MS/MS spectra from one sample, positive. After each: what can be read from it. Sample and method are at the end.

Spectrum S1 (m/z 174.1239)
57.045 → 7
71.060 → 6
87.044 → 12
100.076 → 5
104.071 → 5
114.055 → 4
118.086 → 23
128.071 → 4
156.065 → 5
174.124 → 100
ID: C7H16N3O2+; most likely C7H15N3O2 as [M+H]+. No structure assigned. (p = 0.81). Elutes at 126 s.
Peaks:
- 57.045 C2H5N2+ (loss of C5H11NO2)
- 71.060 C3H7N2+ (loss of C4H9NO2)
- 87.044 C4H7O2+ (loss of C3H9N3)
- 100.076 C5H10NO+ (loss of C2H6N2O)
- 104.071 C4H10NO2+ (loss of C3H6N2)
- 114.055 C5H8NO2+ (loss of C2H8N2)
- 118.086 C5H12NO2+ (loss of C2H4N2)
- 128.071 C6H10NO2+ (loss of CH6N2)
- 174.124 C7H16N3O2+ (precursor)
Structure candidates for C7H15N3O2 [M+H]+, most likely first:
- 17% 4-[methyl-(N'-methylcarbamimidoyl)amino]butanoic acid, CN=C(N)N(C)CCCC(=O)O
- 83% something else

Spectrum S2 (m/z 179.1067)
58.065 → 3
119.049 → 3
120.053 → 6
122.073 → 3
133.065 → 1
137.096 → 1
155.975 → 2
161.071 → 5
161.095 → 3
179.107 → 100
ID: C11H15O2+; most likely C11H14O2 as [M+H]+. No structure assigned. Elutes at 127 s.

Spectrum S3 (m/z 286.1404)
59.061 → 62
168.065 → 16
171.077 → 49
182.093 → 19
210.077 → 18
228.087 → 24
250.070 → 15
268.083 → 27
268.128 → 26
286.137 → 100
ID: Small ions: 59.061 C2H7N2+. Elutes at 132 s.

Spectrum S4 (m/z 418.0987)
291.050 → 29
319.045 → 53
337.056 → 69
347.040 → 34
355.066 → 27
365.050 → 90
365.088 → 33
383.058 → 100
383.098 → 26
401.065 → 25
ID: C16H20NO12+; most likely C16H16O12 as [M+NH4]+. No structure assigned. (p = 0.98). Elutes at 136 s.
Peaks:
- 291.050 C14H11O7+ (loss of C2H9NO5)
- 319.045 C15H11O8+ (loss of CH9NO4)
- 337.056 C15H13O9+ (loss of CH7NO3)
- 347.040 C16H11O9+ (loss of H9NO3)
- 355.066 C15H15O10+ (loss of CH5NO2)
- 365.050 C16H13O10+ (loss of 2 H2O + NH3)

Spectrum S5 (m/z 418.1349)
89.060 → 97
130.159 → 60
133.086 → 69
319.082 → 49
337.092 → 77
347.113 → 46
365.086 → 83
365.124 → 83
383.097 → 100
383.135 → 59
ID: Tentative composition C17H24NO11+. (p = 0.85). Elutes at 181 s.
Peaks:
- 89.060 C4H9O2+
- 133.086 C6H13O3+
- 319.082 C16H15O7+ (loss of CH9NO4)
- 337.092 C16H17O8+ (loss of CH7NO3)
- 365.086 C17H17O9+ (loss of 2 H2O + NH3)
- 383.097 C17H19O10+ (loss of H2O + NH3)

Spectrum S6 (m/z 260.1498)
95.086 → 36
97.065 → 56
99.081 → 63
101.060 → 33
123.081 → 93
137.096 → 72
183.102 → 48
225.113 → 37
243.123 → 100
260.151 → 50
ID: Tentative composition C12H22NO5+. (p = 0.64). Elutes at 291 s.
Peaks:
- 95.086 C7H11+ (loss of C5H11NO5)
- 97.065 C6H9O+ (loss of C6H13NO4)
- 99.081 C6H11O+ (loss of C6H11NO4)
- 101.060 C5H9O2+ (loss of C7H13NO3)
- 123.081 C8H11O+ (loss of C4H11NO4)
- 137.096 C9H13O+ (loss of C3H9NO4)
- 183.102 C10H15O3+ (loss of C2H7NO2)
- 225.113 C12H17O4+ (loss of H2O + NH3)
- 243.123 C12H19O5+ (loss of NH3)
- 260.151 C12H22NO5+ (precursor)

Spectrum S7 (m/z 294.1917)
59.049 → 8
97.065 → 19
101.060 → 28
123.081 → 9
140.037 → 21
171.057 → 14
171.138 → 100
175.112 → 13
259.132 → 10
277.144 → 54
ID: Small ions: 59.049 C3H7O+. Elutes at 303 s.

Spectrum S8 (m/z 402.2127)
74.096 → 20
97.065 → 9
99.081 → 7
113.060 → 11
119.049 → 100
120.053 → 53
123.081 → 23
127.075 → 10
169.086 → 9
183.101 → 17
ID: Tentative composition C19H32NO8+. (p = 0.51). Elutes at 311 s.
Peaks:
- 97.065 C6H9O+
- 99.081 C6H11O+
- 113.060 C6H9O2+
- 119.049 C8H7O+
- 123.081 C8H11O+
- 127.075 C7H11O2+
- 169.086 C9H13O3+
- 183.101 C10H15O3+

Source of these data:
Organism listed for the study: Cyanobacteria
MS platform: Q Exactive
Preparation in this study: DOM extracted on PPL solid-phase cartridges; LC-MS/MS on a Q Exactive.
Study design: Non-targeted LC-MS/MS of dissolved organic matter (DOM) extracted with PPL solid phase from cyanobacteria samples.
Extract: PPL solid phase extraction
Material: dissolved organic matter PPL extract
Data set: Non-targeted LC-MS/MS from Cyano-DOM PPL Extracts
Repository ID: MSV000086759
